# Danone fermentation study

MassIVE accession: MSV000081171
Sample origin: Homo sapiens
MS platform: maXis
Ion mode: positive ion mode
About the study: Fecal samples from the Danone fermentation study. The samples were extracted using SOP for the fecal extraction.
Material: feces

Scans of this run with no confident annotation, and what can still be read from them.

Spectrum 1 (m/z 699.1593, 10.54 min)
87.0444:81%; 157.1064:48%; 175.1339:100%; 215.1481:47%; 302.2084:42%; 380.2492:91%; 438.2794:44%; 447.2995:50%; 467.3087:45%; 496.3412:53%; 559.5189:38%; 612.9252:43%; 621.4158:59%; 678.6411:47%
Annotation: By mass alone: 87.0444 C4H7O2+.

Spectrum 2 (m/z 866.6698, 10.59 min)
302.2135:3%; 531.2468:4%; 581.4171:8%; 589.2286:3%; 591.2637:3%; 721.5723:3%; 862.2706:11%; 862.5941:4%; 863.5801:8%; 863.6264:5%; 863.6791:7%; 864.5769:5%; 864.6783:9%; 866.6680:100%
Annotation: Ion formula probably C48H93NNaO10+. Another ion of the same compound would help confirm this.

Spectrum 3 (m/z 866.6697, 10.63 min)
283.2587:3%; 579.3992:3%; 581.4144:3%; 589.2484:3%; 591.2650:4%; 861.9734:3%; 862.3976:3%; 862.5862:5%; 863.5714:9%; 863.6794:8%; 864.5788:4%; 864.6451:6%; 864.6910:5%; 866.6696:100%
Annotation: Ion formula probably C48H93NNaO10+. Another ion of the same compound would help confirm this.

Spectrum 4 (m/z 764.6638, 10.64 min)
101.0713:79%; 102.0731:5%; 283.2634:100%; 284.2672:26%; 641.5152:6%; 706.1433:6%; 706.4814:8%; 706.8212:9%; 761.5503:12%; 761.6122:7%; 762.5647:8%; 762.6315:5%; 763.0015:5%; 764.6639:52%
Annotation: [M+NH4]+ of C43H86O9; a weak lead is CCCCCCCCCCCCCCCC(=O)OCCOCCOCCOCCOCCOCCOCCOCCCCCCCCCCCCC or something close to it.

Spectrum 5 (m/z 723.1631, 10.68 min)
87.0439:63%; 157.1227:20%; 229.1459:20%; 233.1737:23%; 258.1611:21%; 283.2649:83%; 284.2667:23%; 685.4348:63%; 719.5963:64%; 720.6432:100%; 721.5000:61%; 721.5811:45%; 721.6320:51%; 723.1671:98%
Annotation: By mass alone: 157.1227 C9H17O2+, 87.0439 C4H7O2+.

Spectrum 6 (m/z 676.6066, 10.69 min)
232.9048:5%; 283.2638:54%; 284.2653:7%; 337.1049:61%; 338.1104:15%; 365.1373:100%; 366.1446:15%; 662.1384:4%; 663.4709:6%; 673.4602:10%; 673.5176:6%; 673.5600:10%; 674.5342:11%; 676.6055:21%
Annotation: Ion formula probably C39H82NO7+.

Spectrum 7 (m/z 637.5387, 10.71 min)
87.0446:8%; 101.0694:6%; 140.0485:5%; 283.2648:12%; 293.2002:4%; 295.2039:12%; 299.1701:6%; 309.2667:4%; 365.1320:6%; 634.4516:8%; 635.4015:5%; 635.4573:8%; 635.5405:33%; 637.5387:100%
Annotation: Likely inorganic or metal-containing ion. This scan alone may not settle the call.

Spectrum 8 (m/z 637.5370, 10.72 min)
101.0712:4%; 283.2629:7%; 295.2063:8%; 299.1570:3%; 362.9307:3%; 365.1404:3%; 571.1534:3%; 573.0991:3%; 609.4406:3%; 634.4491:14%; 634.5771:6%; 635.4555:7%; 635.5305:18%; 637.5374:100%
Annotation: Likely inorganic or metal-containing ion. This scan alone may not settle the call.

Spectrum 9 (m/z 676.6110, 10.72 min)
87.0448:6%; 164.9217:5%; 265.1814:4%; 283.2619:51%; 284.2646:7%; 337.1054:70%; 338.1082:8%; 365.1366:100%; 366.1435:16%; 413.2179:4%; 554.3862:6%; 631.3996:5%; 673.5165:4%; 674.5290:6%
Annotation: Ion formula probably C39H82NO7+.

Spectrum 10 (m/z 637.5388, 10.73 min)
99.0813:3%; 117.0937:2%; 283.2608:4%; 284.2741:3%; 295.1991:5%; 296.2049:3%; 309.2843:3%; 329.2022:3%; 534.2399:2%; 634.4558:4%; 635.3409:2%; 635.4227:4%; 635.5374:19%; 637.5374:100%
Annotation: Likely inorganic or metal-containing ion. This scan alone may not settle the call.

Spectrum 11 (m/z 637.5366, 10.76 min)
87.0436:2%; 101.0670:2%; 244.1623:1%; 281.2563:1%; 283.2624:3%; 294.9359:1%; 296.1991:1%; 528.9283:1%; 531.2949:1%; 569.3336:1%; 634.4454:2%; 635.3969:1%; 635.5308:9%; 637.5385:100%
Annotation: Likely inorganic or metal-containing ion. This scan alone may not settle the call.

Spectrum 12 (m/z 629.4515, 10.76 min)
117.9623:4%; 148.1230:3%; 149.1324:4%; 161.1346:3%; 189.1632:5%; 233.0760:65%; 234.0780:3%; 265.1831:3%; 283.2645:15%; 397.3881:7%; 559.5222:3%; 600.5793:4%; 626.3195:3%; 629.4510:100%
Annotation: Ion formula probably C37H61N2O6+. This scan alone may not settle the call.
Peak formulas, by exact mass: 149.1324 = C11H17+ | 189.1632 = C14H21+ | 233.0760 = C8H13N2O6+ | 629.4510 = precursor

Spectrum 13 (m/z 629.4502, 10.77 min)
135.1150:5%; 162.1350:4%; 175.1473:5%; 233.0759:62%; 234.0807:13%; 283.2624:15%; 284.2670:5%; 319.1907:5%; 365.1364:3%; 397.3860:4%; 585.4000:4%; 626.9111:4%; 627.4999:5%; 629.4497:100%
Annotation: Ion formula probably C37H61N2O6+. This scan alone may not settle the call.
Peak formulas, by exact mass: 175.1473 = C13H19+ | 233.0759 = C8H13N2O6+ | 283.2624 = C18H35O2+ | 319.1907 = C19H27O4+ | 629.4497 = precursor

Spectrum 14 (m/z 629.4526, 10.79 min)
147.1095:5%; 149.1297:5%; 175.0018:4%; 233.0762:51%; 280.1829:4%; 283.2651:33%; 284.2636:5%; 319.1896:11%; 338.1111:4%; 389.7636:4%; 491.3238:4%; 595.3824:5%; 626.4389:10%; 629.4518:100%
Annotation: Ion formula probably C37H61N2O6+. This scan alone may not settle the call.
Peak formulas, by exact mass: 233.0762 = C8H13N2O6+ | 319.1896 = C19H27O4+ | 629.4518 = precursor

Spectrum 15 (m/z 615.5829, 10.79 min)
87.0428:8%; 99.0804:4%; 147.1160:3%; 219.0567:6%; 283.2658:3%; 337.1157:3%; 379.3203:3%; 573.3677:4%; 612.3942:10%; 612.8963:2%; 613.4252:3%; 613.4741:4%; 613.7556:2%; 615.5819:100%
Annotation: Ion formula probably C38H76N2NaO2+. Another ion of the same compound would help confirm this.

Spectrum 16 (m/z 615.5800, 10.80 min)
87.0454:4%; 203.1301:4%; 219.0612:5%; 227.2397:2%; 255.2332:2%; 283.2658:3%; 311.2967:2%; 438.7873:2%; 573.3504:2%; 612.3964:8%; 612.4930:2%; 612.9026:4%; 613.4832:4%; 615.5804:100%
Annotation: Ion formula probably C38H76N2NaO2+. Another ion of the same compound would help confirm this.

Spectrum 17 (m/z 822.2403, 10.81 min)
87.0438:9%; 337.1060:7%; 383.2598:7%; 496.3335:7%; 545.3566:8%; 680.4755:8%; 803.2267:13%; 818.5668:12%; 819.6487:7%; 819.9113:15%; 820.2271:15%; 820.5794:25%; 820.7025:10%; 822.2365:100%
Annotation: By mass alone: 87.0438 C4H7O2+.

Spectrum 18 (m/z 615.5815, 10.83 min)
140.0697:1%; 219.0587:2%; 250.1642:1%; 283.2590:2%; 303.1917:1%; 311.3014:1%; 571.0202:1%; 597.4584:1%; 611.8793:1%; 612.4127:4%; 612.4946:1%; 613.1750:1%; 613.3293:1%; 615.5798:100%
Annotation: Ion formula probably C38H76N2NaO2+. Another ion of the same compound would help confirm this.

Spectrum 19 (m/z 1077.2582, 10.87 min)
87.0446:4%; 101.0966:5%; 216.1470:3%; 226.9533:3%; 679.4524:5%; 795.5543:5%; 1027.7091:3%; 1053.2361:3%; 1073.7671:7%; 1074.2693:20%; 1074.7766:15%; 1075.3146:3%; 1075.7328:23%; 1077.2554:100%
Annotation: By mass alone: 101.0966 C6H13O+, 87.0446 C4H7O2+.

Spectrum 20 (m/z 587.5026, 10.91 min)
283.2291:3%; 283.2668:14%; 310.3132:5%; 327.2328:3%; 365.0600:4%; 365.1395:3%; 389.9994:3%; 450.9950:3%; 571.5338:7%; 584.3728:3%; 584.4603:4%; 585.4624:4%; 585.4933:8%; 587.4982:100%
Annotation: The ion is C36H68NaO4+. Another ion of the same compound would help confirm this.

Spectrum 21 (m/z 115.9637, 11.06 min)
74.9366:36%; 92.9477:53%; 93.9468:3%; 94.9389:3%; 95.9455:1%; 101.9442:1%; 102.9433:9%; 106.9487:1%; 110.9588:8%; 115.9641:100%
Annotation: Likely inorganic or metal-containing ion.

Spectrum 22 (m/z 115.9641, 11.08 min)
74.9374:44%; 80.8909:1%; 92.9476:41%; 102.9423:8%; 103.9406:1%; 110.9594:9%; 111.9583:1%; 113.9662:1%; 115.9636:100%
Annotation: Likely inorganic or metal-containing ion.

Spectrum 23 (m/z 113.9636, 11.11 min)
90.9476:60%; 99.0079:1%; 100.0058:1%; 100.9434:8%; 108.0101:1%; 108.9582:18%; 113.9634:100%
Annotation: Likely inorganic or metal-containing ion.

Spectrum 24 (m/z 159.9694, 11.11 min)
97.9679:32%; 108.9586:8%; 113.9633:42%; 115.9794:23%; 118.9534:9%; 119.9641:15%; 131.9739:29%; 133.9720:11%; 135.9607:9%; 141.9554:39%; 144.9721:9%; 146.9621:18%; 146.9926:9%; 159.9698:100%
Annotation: Likely inorganic or metal-containing ion.

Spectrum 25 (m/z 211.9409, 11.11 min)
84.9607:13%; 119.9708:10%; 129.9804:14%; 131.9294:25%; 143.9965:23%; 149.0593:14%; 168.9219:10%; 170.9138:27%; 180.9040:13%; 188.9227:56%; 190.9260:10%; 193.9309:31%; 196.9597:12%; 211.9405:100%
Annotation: Likely inorganic or metal-containing ion.

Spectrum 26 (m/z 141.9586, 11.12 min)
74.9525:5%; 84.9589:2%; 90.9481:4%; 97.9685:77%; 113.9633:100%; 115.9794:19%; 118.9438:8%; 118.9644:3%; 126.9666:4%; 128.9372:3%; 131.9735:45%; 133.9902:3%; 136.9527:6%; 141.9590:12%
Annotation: Likely inorganic or metal-containing ion.

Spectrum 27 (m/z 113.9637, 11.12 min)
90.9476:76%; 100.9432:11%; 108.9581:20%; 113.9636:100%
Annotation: Likely inorganic or metal-containing ion.

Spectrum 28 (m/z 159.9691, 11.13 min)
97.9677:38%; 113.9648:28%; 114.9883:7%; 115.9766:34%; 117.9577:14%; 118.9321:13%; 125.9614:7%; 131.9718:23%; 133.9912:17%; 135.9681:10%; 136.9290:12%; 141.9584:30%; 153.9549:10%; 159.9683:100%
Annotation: Likely inorganic or metal-containing ion.

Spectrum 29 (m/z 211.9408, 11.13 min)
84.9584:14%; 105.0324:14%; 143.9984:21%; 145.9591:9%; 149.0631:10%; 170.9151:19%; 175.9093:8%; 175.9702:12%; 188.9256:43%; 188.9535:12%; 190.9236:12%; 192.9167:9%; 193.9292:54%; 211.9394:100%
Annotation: Likely inorganic or metal-containing ion.
